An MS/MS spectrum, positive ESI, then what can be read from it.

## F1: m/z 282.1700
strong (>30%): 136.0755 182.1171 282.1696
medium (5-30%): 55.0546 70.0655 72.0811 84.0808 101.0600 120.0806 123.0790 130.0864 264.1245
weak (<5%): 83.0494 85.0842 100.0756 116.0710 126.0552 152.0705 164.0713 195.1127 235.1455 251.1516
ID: Ion formula probably C15H24NO4+. This spectrum alone may not be enough to confirm it. Retention time: 0.6 min.
Peak formulas, by exact mass: 282.1696 C15H24NO4+ (precursor) | 251.1516 C14H21NO3+• | 182.1171 C10H16NO2+ (loss of C5H8O2) | 164.0713 C9H10NO2+ (loss of C6H14O2) | 152.0705 C8H10NO2+ (loss of C7H14O2) | 101.0600 C5H9O2+ (loss of C10H15NO2) | 83.0494 C5H7O+ (loss of C10H17NO3) | 55.0546 C4H7+

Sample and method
Sample origin: Mus musculus
Instrument: Q Exactive
Strain: C57BL/6N
Latitude and longitude as deposited: 42.06 N, 87.67 W
Material: stool
Time: necropsy
Method: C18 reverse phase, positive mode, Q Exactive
Extract: methanol-water (1:1)
Treatment: MV
Sleep: ad libitum
Data set: ONR Primary - Stool
